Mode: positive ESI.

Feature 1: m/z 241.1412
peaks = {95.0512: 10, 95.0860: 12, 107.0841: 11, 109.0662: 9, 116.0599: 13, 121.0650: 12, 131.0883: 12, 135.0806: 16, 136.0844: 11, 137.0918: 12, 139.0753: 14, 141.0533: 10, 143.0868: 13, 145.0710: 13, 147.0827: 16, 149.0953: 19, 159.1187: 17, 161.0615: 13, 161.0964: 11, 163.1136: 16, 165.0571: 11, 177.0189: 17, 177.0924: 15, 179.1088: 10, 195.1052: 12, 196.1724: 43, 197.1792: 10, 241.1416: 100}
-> Unassigned. Elutes at 2.5 min.

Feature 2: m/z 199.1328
peaks = {97.0636: 6, 105.0691: (39, "C8H9+ (C3H10O3 lost)"), 106.0728: 5, 107.0857: (9, "C8H11+ (C3H8O3 lost)"), 111.0795: (5, "C7H11O+ (C4H8O2 lost)"), 119.0861: (11, "C9H11+ (C2H8O3 lost)"), 121.1016: (100, "C9H13+ (C2H6O3 lost)"), 122.1032: 7, 123.0778: 6, 133.0756: 6, 135.1169: (4, "C10H15+ (CH2O2 + H2O lost)"), 137.0952: (4, "C9H13O+ (C2H6O2 lost)"), 154.0655: 7, 181.0769: 17}
-> Composition C11H19O3+; not identified further. This scan alone may not settle the call. Elutes at 2.6 min.

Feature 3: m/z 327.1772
peaks = {95.0508: 3, 109.0647: (2, "C7H9O+"), 119.0461: (2, "C6H8NaO+"), 120.0795: 2, 123.0822: 3, 125.0563: 2, 133.1018: (4, "C10H13+ (C6H11N4NaO2 lost)"), 136.0761: (19, "C8H10NO+ (C8H14N3NaO lost)"), 153.0935: 2, 155.0949: 2, 169.1338: (8, "C9H17N2O+ (C7H7N2NaO lost)"), 185.1644: (3, "C10H21N2O+ (C6H3N2NaO lost)"), 191.0813: (7, "C10H11N2O2+ (C6H13N2Na lost)"), 191.1036: (4, "C10H16NaO2+ (C6H8N4 lost)"), 197.1251: (2, "C8H18N2NaO2+ (C8H6N2 lost)"), 199.1129: 3, 200.0859: 2, 201.1261: (4, "C12H15N3+•"), 215.1056: (3, "C14H15O2+ (C2H9N4Na lost)"), 219.1149: 2, 229.1548: (2, "C12H20N3Na+•"), 235.0600: 2, 249.1138: 2, 282.2076: 3, 307.1519: 3, 309.1649: 3, 325.1637: 20, 327.1786: (100, "C16H24N4NaO2+ precursor")}
-> Tentative composition C16H24N4NaO2+. This scan alone may not settle the call. Elutes at 2.6 min.

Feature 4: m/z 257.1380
peaks = {105.0688: (23, "C8H9+ (C5H12O5 lost)"), 107.0505: 5, 111.0810: (9, "C7H11O+ (C6H10O4 lost)"), 119.0862: (4, "C9H11+ (C4H10O5 lost)"), 122.0351: 9, 133.0643: (22, "C9H9O+ (C4H12O4 lost)"), 135.0812: (6, "C9H11O+ (C4H10O4 lost)"), 137.0596: (100, "C8H9O2+ (C5H12O3 lost)"), 138.0648: 5, 149.0944: 5, 151.0714: 7, 161.0579: 5, 165.0952: 7, 175.0771: 8, 177.0918: (4, "C11H13O2+ (C2H8O3 lost)"), 179.0726: 11, 193.0850: (4, "C11H13O3+ (C2H8O2 lost)"), 205.1207: 4, 255.1236: 6}
-> Tentative composition C13H21O5+. This scan alone may not settle the call. Elutes at 2.6 min.

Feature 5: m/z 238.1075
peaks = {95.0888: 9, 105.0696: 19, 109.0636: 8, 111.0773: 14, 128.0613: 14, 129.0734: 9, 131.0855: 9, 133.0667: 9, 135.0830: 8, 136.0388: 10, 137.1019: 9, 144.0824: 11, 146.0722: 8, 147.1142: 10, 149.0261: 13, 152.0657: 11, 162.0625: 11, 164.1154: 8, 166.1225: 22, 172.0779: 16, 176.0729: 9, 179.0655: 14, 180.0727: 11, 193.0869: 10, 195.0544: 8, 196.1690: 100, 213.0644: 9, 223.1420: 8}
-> Tentative composition C12H16NO4+. Much of the strong signal is not assigned to this ion. Elutes at 2.6 min.

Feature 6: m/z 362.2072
peaks = {109.0656: (7, "C7H9O+"), 116.0698: (32, "C5H10NO2+"), 117.0709: 5, 120.0805: (100, "C8H10N+"), 121.0865: 5, 123.0825: 4, 125.0962: (4, "C8H13O+"), 127.0908: 4, 136.0643: 6, 137.0605: (5, "C8H9O2+"), 138.0511: 5, 145.0985: 9, 147.1151: 6, 149.0951: (6, "C10H13O+"), 153.1292: 4, 165.0903: (4, "C10H13O2+ (C9H15N3O2 lost)"), 183.1027: 6, 189.0927: 6, 191.0844: (6, "C15H11+ (C4H17N3O4 lost)"), 193.0869: 6, 201.1242: (9, "C9H17N2O3+ (C10H11NO lost)"), 209.1329: (4, "C16H17+ (C3H11N3O4 lost)"), 219.1492: (32, "C13H19N2O+ (C6H9NO3 lost)"), 220.1500: 9, 221.1232: 4, 307.1608: 4, 344.1543: 4}
-> Likely formula C19H27N3O4 ([M+H]+, ion C19H28N3O4+). Elutes at 2.7 min.
Possible structures for C19H27N3O4 [M+H]+ (probability): Phe-Val-Pro, CC(C)C(NC(=O)C(N)Cc1ccccc1)C(=O)N1CCCC1C(=O)O, p=0.20 | Val-Phe-Pro, CC(C)C(N)C(=O)NC(Cc1ccccc1)C(=O)N1CCCC1C(=O)O, p=0.11 | other, p=0.69

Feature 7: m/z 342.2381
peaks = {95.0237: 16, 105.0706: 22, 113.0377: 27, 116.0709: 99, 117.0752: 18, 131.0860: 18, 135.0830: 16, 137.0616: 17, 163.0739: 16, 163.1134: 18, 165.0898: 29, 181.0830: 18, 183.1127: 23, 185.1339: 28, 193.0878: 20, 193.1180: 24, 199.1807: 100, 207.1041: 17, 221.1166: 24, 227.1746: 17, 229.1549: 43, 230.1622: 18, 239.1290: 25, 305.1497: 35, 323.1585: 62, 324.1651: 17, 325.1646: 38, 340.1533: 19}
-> Likely formula C17H31N3O4 ([M+H]+, ion C17H32N3O4+). Elutes at 2.7 min.

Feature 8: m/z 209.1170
peaks = {95.0869: 11, 103.0563: 9, 105.0693: (20, "C8H9+ (C4H8O3 lost)"), 107.0481: (35, "C7H7O+ (C5H10O2 lost)"), 107.0851: (53, "C8H11+ (C4H6O3 lost)"), 109.0656: (29, "C7H9O+ (C5H8O2 lost)"), 115.0503: 10, 116.0630: 20, 117.0703: (32, "C9H9+ (C3H8O3 lost)"), 119.0842: 25, 121.0657: 15, 121.1012: (32, "C9H13+ (C3H4O3 lost)"), 123.0811: (21, "C8H11O+ (C4H6O2 lost)"), 125.0591: (17, "C7H9O2+ (C5H8O lost)"), 129.0680: 12, 130.0755: 9, 131.0845: (100, "C10H11+ (C2H6O3 lost)"), 132.0839: 12, 133.1036: 24, 134.0713: 14, 145.0629: 11, 145.1014: (31, "C11H13+ (CH2O2 + H2O lost)"), 146.1039: 17, 149.0591: (12, "C9H9O2+ (C3H8O lost)"), 149.0970: (59, "C10H13O+ (C2H4O2 lost)"), 150.0993: 17, 173.0979: 11, 191.1047: 21}
-> Composition C12H17O3+; not identified further. This scan alone may not settle the call. Elutes at 2.7 min.
Possible structures (probability): acremine A, CC(C)(O)C=CC1=CC(=O)C(C)(O)CC1O as [M+H-H2O]+, p=0.13 | Oudenone, CCCC1CCC(=C2C(=O)CCC2=O)O1 as [M+H]+, p=0.03 | other, p=0.84

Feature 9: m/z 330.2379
peaks = {95.0490: (12, "C6H7O+"), 105.0719: 10, 109.0636: (17, "C5H7N3+•"), 121.1019: (11, "C9H13+"), 125.0615: 9, 128.1072: (16, "C7H14NO+"), 132.0995: 27, 135.0843: 13, 137.0618: 11, 141.0932: 13, 149.0974: 22, 151.0724: 11, 157.1017: (13, "C12H13+ (C4H19N3O4 lost)"), 161.0968: (10, "C11H13O+ (C5H19N3O3 lost)"), 165.0876: (20, "C5H13N2O4+ (C11H19N lost)"), 171.1482: (58, "C9H19N2O+ (C7H13NO3 lost)"), 173.1280: (100, "C8H17N2O2+ (C8H15NO2 lost)"), 183.1045: (13, "C13H13N+•"), 187.0748: 10, 189.0947: 10, 197.1299: 9, 199.1414: 14, 215.1446: 15, 229.1530: 9, 231.1723: (19, "C14H21N3+•"), 239.1074: 9, 241.1239: 16, 328.1815: 24}
-> Likely formula C16H31N3O4 ([M+H]+, ion C16H32N3O4+). This scan alone may not settle the call. Elutes at 2.8 min.
Possible structures for C16H31N3O4 [M+H]+ (probability): Val-Val-Ile, CCC(C)C(NC(=O)C(NC(=O)C(N)C(C)C)C(C)C)C(=O)O, p=0.31 | other, p=0.69

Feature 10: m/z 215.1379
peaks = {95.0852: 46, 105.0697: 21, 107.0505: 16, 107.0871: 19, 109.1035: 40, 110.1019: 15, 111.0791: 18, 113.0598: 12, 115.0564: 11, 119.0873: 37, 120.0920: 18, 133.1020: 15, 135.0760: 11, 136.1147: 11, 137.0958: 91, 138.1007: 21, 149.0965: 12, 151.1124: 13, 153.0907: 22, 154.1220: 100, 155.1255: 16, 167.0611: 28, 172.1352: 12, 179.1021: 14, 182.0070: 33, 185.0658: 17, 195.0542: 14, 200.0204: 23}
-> Tentative composition C10H19N2O3+. This spectrum alone may not be enough to confirm it. Elutes at 2.8 min.

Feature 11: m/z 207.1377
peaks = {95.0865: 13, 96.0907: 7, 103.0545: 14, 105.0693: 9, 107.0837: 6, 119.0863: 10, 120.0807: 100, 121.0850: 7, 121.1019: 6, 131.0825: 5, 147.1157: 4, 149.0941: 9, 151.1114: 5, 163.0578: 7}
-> By mass alone: 121.1019 C9H13+, 105.0693 C8H9+, 103.0545 C8H7+. Elutes at 2.8 min.

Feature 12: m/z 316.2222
peaks = {100.0455: 12, 105.0714: 19, 109.0639: (13, "C7H9O+"), 109.0996: 18, 118.0680: 13, 123.0808: (16, "C8H11O+ (C7H19N3O3 lost)"), 132.1035: 15, 135.0788: (12, "C7H9N3+•"), 137.0955: (14, "C9H13O+ (C6H17N3O3 lost)"), 147.0799: (21, "C10H11O+ (C5H19N3O3 lost)"), 147.1150: 13, 149.0578: (21, "C7H7N3O+•"), 149.0984: 13, 157.1011: (13, "C12H13+ (C3H17N3O4 lost)"), 157.1337: (100, "C8H17N2O+ (C7H13NO3 lost)"), 158.1333: 15, 159.0798: (14, "C11H11O+ (C4H19N3O3 lost)"), 171.1165: (13, "C13H15+ (C2H15N3O4 lost)"), 175.1127: 13, 179.1065: 13, 183.1020: (19, "C10H15O3+ (C5H15N3O lost)"), 187.1113: (12, "C13H15O+ (C2H15N3O3 lost)"), 189.0904: 12, 189.1304: 12, 199.1102: 14, 205.1209: 12, 235.1322: 16, 245.1837: 15}
-> Likely formula C15H29N3O4 ([M+H]+, ion C15H30N3O4+). This scan alone may not settle the call. Elutes at 2.8 min.
Possible structures for C15H29N3O4 [M+H]+ (probability): Leu-Ala-Leu, CC(C)CC(N)C(=O)NC(C)C(=O)NC(CC(C)C)C(=O)O, p=0.15 | Ala-Leu-Leu, CC(C)CC(NC(=O)C(CC(C)C)NC(=O)C(C)N)C(=O)O, p=0.09 | Ala-Ile-Ile, CCC(C)C(NC(=O)C(NC(=O)C(C)N)C(C)CC)C(=O)O, p=0.08 | Ala-Leu-Ile, CCC(C)C(NC(=O)C(CC(C)C)NC(=O)C(C)N)C(=O)O, p=0.07 | Ala-Ile-Leu, CCC(C)C(NC(=O)C(C)N)C(=O)NC(CC(C)C)C(=O)O, p=0.04 | other, p=0.57

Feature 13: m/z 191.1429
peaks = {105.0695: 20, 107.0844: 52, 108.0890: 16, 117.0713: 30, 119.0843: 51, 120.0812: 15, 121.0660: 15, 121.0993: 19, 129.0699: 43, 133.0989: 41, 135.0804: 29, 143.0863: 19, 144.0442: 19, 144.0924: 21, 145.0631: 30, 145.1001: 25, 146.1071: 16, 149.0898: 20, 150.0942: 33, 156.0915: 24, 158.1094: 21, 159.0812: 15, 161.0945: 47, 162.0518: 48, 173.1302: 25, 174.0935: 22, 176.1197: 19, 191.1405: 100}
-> Precursor loses C2H6O to 145.1001, C4H8 to 135.0804. By mass alone: 135.0804 C9H11O+, 120.0812 C8H10N+, 105.0695 C8H9+. Elutes at 2.9 min.

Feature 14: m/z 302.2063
peaks = {101.0601: (11, "C5H9O2+"), 111.0817: 9, 119.0868: 9, 123.1160: (12, "C9H15+ (C5H13N3O4 lost)"), 124.1115: (10, "C8H14N+ (C6H14N2O4 lost)"), 129.1022: (35, "C6H13N2O+ (C8H15NO3 lost)"), 132.1020: (23, "C6H14NO2+ (C8H14N2O2 lost)"), 133.1040: 23, 135.0809: (9, "C9H11O+ (C5H17N3O3 lost)"), 142.1231: (26, "C8H16NO+ (C6H12N2O3 lost)"), 143.1171: (100, "C7H15N2O+ (C7H13NO3 lost)"), 144.1218: 13, 145.1046: 14, 149.0982: 18, 151.1105: (12, "C8H13N3+•"), 157.0956: 9, 159.1194: 9, 161.0981: 8, 163.1104: (12, "C9H13N3+•"), 165.0944: 10, 173.0962: (11, "C12H13O+ (C2H15N3O3 lost)"), 177.1320: 9, 179.1039: 18, 189.1244: 29, 207.1058: 16, 238.1825: 34, 256.1915: 36, 257.1967: 18}
-> Tentative composition C14H28N3O4+. This scan alone may not settle the call. Elutes at 2.9 min.
Possible structures for C14H27N3O4 [M+H]+ (probability): Gly-Ile-Ile, CCC(C)C(NC(=O)C(NC(=O)CN)C(C)CC)C(=O)O, p=0.09 | Gly-Leu-Ile, CCC(C)C(NC(=O)C(CC(C)C)NC(=O)CN)C(=O)O, p=0.06 | Gly-Ile-Leu, CCC(C)C(NC(=O)CN)C(=O)NC(CC(C)C)C(=O)O, p=0.05 | other, p=0.80

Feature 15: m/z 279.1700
peaks = {103.0537: (11, "C8H7+ (C7H16N2O3 lost)"), 120.0802: (100, "C8H10N+ (C7H13NO3 lost)"), 121.0829: 11}
-> Tentatively 2-[[(2S)-2-amino-3-phenylpropanoyl]amino]hexanoic acid, CCCCC(NC(=O)C(N)Cc1ccccc1)C(=O)O or a related isomer (C15H22N2O3, [M+H]+). Likely class: Carboxylic acids and derivatives. Elutes at 2.9 min.

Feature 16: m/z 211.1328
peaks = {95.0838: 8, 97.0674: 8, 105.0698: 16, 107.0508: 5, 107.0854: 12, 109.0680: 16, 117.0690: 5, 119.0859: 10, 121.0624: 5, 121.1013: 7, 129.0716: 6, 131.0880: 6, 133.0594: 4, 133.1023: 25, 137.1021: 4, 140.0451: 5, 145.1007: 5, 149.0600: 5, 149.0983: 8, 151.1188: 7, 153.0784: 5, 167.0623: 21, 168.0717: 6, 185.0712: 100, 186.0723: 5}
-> Tentative composition C12H19O3+. Much of the strong signal is not assigned to this ion. Elutes at 2.9 min.

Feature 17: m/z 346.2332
peaks = {95.0847: (9, "C7H11+"), 107.0849: (13, "C8H11+"), 119.0838: 10, 121.1047: 12, 125.0581: (15, "C5H7N3O+•"), 125.1011: 8, 132.1016: (21, "C6H14NO2+"), 135.0809: (17, "C9H11O+"), 143.1205: 10, 145.1005: (22, "C11H13+"), 152.1038: (9, "C4H14N3O3+ (C12H18O2 lost)"), 155.1033: 7, 161.1347: 9, 163.1142: 11, 177.0933: 10, 178.0971: (15, "C9H12N3O+ (C7H20O4 lost)"), 179.1041: 10, 183.1036: 8, 187.1436: (100, "C9H19N2O2+ (C7H13NO3 lost)"), 197.1266: 10, 213.1270: (9, "C15H17O+ (CH15N3O4 lost)"), 215.1444: 9, 217.1254: 10, 233.1507: 26, 239.1266: (10, "C13H19O4+ (C3H13N3O lost)"), 245.1536: 7, 284.1905: 9, 328.2133: 16}
-> Tentative composition C16H32N3O5+. Elutes at 2.9 min.
Possible structures for C16H31N3O5 [M+H]+ (probability): Thr-Leu-Leu, CC(C)CC(NC(=O)C(CC(C)C)NC(=O)C(N)C(C)O)C(=O)O, p=0.14 | Thr-Leu-Ile, CCC(C)C(NC(=O)C(CC(C)C)NC(=O)C(N)C(C)O)C(=O)O, p=0.12 | Thr-Ile-Ile, CCC(C)C(NC(=O)C(NC(=O)C(N)C(C)O)C(C)CC)C(=O)O, p=0.10 | Thr-Ile-Leu, CCC(C)C(NC(=O)C(N)C(C)O)C(=O)NC(CC(C)C)C(=O)O, p=0.07 | other, p=0.57

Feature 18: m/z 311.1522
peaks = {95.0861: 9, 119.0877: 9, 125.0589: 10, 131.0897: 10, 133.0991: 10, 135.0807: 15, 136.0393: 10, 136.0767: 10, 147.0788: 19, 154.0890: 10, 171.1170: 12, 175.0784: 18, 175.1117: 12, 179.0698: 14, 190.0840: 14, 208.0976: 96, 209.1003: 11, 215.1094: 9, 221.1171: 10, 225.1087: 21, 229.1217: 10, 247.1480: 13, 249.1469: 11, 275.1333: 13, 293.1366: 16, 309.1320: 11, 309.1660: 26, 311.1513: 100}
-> Precursor loses C6H12O6 to 131.0897. By mass alone: 171.1170 C13H15+, 135.0807 C9H11O+, 95.0861 C7H11+. Elutes at 3.0 min.

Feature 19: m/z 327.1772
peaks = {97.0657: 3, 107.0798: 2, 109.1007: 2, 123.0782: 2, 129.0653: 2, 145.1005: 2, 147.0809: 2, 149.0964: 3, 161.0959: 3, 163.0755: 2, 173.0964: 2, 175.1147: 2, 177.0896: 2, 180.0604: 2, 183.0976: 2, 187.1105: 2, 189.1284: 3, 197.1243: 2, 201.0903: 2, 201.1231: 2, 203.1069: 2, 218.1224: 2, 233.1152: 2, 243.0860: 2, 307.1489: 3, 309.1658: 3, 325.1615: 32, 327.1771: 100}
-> By mass alone: 149.0964 C10H13O+, 145.1005 C11H13+, 109.1007 C8H13+. Elutes at 3.0 min.

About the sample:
Organism or sample type: Atta texana
Acquired on: maXis
This injection: method: C18 reversed phase LC, maXis Q-TOF, ESI positive; extract: dichloromethane-methanol (2:1); material: fungus garden; setting: fungus garden layer A
Title: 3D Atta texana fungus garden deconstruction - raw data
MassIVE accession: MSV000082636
